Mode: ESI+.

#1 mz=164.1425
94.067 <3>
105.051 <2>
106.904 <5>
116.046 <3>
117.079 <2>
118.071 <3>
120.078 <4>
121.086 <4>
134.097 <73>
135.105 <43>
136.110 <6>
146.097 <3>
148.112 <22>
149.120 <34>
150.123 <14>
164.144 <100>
Likely formula C11H17N ([M+H]+, ion C11H18N+). Confidence 0.79. Elutes at 46.9 min.
Peak formulas, by exact mass: 134.097: C9H12N+; 148.112: C10H14N+; 164.144: C11H18N+ (precursor)

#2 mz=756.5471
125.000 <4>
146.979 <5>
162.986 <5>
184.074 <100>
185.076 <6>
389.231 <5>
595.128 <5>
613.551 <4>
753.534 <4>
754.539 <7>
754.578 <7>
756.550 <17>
Likely formula C42H78NO8P ([M+H]+, ion C42H79NO8P+). Likely class: Glycerophospholipids. A better scan would help confirm this. Confidence 0.83. Elutes at 48.5 min.
Peak formulas, by exact mass: 125.000: C2H6O4P+; 756.550: C42H79NO8P+ (precursor)

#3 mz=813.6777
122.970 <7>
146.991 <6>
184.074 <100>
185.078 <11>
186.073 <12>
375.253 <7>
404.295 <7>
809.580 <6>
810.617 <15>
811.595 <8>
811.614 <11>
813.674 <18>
Likely formula C47H93N2O6P ([M+H]+, ion C47H94N2O6P+). Likely class: Sphingolipids. Confidence 0.89. Elutes at 45.6 min.

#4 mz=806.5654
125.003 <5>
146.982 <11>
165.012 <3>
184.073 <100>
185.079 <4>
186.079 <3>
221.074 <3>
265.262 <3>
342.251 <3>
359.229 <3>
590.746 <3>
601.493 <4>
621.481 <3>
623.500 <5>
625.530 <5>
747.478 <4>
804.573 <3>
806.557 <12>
Likely formula C46H80NO8P ([M+H]+, ion C46H81NO8P+). A better scan would help confirm this. Confidence 0.86. Elutes at 45.1 min.
Peak formulas, by exact mass: 184.073: C5H15NO4P+

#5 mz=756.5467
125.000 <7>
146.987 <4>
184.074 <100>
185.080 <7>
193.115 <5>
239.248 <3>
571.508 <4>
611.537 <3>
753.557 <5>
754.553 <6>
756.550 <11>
A weak lead: PC 34:3, C42H78NO8P, [M+H]+. A better scan would help confirm this. Confidence 0.63. Elutes at 48.0 min.
Peak formulas, by exact mass: 125.000: C2H6O4P+; 756.550: C42H79NO8P+ (precursor)

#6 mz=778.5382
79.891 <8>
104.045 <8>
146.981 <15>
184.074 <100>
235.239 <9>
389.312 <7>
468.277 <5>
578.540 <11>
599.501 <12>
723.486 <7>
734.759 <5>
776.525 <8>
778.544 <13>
Likely formula C44H76NO8P ([M+H]+, ion C44H77NO8P+). Confidence 0.74. Elutes at 46.9 min.
Peak formulas, by exact mass: 468.277: C21H43NO8P+; 778.544: C44H77NO8P+ (precursor)

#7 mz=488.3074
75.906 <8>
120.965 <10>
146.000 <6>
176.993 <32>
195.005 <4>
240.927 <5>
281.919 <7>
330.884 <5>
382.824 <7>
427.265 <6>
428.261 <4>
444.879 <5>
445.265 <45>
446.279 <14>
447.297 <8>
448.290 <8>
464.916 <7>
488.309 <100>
Likely the lipid LPE O-18:1 (C23H48NO6P, [M+Na]+). This ion alone may not settle the call. Confidence 0.90. Elutes at 47.8 min.
Peak formulas, by exact mass: 146.000: C4H5NO3P+; 445.265: C21H43NaO6P+; 488.309: C23H48NNaO6P+ (precursor)

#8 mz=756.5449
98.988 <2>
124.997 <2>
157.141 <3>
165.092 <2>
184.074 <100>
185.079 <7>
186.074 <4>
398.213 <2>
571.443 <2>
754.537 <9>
A weak lead: PC 34:3, C42H78NO8P, [M+H]+. A better scan would help confirm this. Confidence 0.60. Elutes at 46.3 min.

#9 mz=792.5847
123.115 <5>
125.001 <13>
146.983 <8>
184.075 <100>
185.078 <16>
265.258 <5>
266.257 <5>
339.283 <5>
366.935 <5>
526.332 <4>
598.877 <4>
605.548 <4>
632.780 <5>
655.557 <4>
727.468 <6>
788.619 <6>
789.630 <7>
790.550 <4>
Likely formula C46H84NO8P ([M+H-H2O]+, ion C46H83NO7P+). Confidence 0.84. Elutes at 45.4 min.
Peak formulas, by exact mass: 123.115: C9H15+; 125.001: C2H6O4P+; 146.983: C4H4O4P+

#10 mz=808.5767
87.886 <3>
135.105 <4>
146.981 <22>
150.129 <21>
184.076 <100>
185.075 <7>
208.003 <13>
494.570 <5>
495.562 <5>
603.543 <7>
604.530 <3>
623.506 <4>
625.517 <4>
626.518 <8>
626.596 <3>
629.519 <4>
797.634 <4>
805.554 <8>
Best ion formula, uncertain: C42H83NO11P+. A better scan would help confirm this. Confidence 0.62. Elutes at 48.7 min.
Peak formulas, by exact mass: 150.129: C10H16N+; 494.570: C34H72N+
Possible structures for C42H82NO11P [M+H]+ (probability): CCCCCCCCCCCCCCCC(=O)OCC(COP(=O)([O-])OCC[N+](C)(C)C)OC(=O)CCCCCCCC1OOC(CCCCCCCC)O1 (0.31); none of these (0.69)

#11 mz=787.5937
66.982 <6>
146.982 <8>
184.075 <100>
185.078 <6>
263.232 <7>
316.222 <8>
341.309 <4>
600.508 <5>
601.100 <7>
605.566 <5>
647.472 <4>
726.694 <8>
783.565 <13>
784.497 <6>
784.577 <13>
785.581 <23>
Best ion formula, uncertain: C43H84N2O8P+. Elutes at 48.0 min.
Peak formulas, by exact mass: 263.232: C13H31N2O3+; 600.508: C35H71NO4P+

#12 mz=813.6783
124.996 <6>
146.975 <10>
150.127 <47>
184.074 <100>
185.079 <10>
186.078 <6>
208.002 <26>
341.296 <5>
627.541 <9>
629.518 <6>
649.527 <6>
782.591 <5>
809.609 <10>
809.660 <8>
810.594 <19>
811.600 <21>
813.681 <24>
Likely formula C47H93N2O6P ([M+H]+, ion C47H94N2O6P+). Confidence 0.73. Elutes at 48.4 min.
Peak formulas, by exact mass: 150.127: C10H16N+; 649.527: C35H74N2O6P+; 813.681: C47H94N2O6P+ (precursor)

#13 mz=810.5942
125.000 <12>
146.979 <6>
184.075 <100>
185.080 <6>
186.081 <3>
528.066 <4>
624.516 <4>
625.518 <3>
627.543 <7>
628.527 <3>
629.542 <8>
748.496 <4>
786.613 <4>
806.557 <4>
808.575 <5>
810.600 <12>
Likely formula C46H84NO8P ([M+H]+, ion C46H85NO8P+). A better scan would help confirm this. Confidence 0.91. Elutes at 44.5 min.
Peak formulas, by exact mass: 125.000: C2H6O4P+; 810.600: C46H85NO8P+ (precursor)

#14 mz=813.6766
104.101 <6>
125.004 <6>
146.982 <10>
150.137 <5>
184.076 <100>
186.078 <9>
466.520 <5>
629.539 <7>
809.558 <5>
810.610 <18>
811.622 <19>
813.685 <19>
Likely the lipid SM 42:2;O2 (C47H93N2O6P, [M+H]+). Confidence 0.80. Elutes at 47.4 min.
Peak formulas, by exact mass: 629.539: C36H74N2O4P+; 813.685: C47H94N2O6P+ (precursor)

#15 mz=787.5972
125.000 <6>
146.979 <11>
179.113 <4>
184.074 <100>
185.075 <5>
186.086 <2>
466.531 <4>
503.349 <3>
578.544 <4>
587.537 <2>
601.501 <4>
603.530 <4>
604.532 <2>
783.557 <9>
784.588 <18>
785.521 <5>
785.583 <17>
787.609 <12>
Best ion formula, uncertain: C43H84N2O8P+. Elutes at 47.3 min.
Peak formulas, by exact mass: 466.531: C32H68N+

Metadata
Sample origin: Homo sapiens
Acquired on: maXis
Study design: Metabolomics of human cystic fibrosis lung tissue samples analysed by mass spectrometry.
This injection: method: maXis instrument; clinical group: cystic fibrosis; material: lung tissue
Data set: CysticFibrosis LungTissue
MassIVE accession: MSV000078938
